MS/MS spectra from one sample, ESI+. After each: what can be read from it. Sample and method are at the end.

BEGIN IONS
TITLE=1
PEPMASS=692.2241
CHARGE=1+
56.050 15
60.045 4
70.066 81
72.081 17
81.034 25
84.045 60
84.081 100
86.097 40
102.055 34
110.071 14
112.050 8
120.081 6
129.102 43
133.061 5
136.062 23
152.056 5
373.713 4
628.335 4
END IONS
Low-mass fragments fit 120.081 C8H10N+, 112.050 C4H6N3O+, 110.071 C5H8N3+, 102.055 C4H8NO2+, 86.097 C5H12N+, 84.081 C5H10N+, 84.045 C4H6NO+, 81.034 C5H5O+, 72.081 C4H10N+, 70.066 C4H8N+, 56.050 C3H6N+. Often a marker: 86.097 (leucine or isoleucine immonium), 84.081 (lysine or pipecolate immonium), 84.045 (glutamate or glutamine fragment); isomers are possible. No confident formula. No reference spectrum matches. tR 6.2 min.

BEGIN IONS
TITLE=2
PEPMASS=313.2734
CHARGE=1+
55.055 20 C4H7+
57.034 21 C3H5O+
57.071 68 C4H9+
67.055 23 C5H7+
69.070 21 C5H9+
71.086 38 C5H11+
81.070 25 C6H9+
83.086 19 C6H11+
84.960 52
91.055 100 C7H7+
95.086 28 C7H11+
109.101 18 C8H13+
149.023 33
192.910 18
248.900 24
266.911 17
288.928 26
313.273 84 C19H37O3+ (precursor)
END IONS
A weak lead: MG 16:0, C19H38O4, [M+H-H2O]+. (p = 0.53). tR 6.6 min.

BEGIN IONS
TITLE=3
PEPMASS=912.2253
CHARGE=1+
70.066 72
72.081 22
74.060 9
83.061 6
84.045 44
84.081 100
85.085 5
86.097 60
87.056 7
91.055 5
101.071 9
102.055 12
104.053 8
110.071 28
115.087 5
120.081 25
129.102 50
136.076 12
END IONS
Low-mass fragments fit 120.081 C8H10N+, 110.071 C5H8N3+, 102.055 C4H8NO2+, 101.071 C4H9N2O+, 87.056 C3H7N2O+, 86.097 C5H12N+, 84.081 C5H10N+, 84.045 C4H6NO+, 83.061 C4H7N2+, 74.060 C3H8NO+, 72.081 C4H10N+, 70.066 C4H8N+. Often a marker: 120.081 (phenylalanine immonium), 110.071 (histidine immonium), 86.097 (leucine or isoleucine immonium); isomers are possible. No confident formula. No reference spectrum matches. tR 6.1 min.

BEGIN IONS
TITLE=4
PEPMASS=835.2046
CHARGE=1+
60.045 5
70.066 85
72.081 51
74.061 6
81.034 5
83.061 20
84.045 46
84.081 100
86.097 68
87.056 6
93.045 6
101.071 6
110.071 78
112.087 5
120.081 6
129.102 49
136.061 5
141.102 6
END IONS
Low-mass fragments fit 120.081 C8H10N+, 112.087 C5H10N3+, 110.071 C5H8N3+, 101.071 C4H9N2O+, 93.045 C5H5N2+, 87.056 C3H7N2O+, 86.097 C5H12N+, 84.081 C5H10N+, 84.045 C4H6NO+, 83.061 C4H7N2+, 81.034 C5H5O+, 74.061 C3H8NO+, 72.081 C4H10N+, 70.066 C4H8N+, 60.045 C2H6NO+. Often a marker: 110.071 (histidine immonium), 84.081 (lysine or pipecolate immonium), 84.045 (glutamate or glutamine fragment); isomers are possible. No confident formula. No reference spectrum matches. tR 6.3 min.

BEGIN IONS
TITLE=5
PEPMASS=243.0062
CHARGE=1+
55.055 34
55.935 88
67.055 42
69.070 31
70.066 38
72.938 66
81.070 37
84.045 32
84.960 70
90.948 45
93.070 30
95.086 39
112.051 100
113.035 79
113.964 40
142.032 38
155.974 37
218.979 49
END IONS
Reads as inorganic or metal-containing ion. (p = 0.80). tR 6.4 min.

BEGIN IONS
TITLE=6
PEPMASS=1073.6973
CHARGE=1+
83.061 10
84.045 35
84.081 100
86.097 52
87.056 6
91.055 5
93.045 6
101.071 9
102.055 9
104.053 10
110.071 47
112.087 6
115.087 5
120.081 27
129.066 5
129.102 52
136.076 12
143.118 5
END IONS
Low-mass fragments fit 120.081 C8H10N+, 112.087 C5H10N3+, 110.071 C5H8N3+, 102.055 C4H8NO2+, 101.071 C4H9N2O+, 93.045 C5H5N2+, 91.055 C7H7+, 87.056 C3H7N2O+, 86.097 C5H12N+, 84.081 C5H10N+, 84.045 C4H6NO+, 83.061 C4H7N2+. Often a marker: 120.081 (phenylalanine immonium), 110.071 (histidine immonium), 86.097 (leucine or isoleucine immonium); isomers are possible. No confident formula. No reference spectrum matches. tR 6.1 min.

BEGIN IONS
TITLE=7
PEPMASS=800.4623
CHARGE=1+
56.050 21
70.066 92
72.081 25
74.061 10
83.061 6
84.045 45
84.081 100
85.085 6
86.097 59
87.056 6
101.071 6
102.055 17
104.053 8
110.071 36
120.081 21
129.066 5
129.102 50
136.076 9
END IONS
Low-mass fragments fit 129.066 C5H9N2O2+, 120.081 C8H10N+, 110.071 C5H8N3+, 102.055 C4H8NO2+, 101.071 C4H9N2O+, 87.056 C3H7N2O+, 86.097 C5H12N+, 84.081 C5H10N+, 84.045 C4H6NO+, 83.061 C4H7N2+, 74.061 C3H8NO+, 72.081 C4H10N+, 70.066 C4H8N+, 56.050 C3H6N+. Often a marker: 120.081 (phenylalanine immonium), 110.071 (histidine immonium), 84.081 (lysine or pipecolate immonium); isomers are possible. No confident formula. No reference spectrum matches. tR 6.2 min.

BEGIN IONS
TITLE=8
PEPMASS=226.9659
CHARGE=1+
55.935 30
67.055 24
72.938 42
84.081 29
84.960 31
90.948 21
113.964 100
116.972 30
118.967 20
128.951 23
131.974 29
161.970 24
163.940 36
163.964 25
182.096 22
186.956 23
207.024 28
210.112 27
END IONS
No confident formula. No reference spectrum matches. tR 6.3 min.

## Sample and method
Organism: Mus musculus
MS platform: Q Exactive Plus
Study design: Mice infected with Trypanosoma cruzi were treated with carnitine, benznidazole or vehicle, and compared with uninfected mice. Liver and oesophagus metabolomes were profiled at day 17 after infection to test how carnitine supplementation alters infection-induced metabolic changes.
Treatment: infected, carnitine
Method: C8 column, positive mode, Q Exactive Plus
Material: liver
Time: 17 days after infection
Health: acute Chagas disease
Strain: C3H/HeJ
Dataset: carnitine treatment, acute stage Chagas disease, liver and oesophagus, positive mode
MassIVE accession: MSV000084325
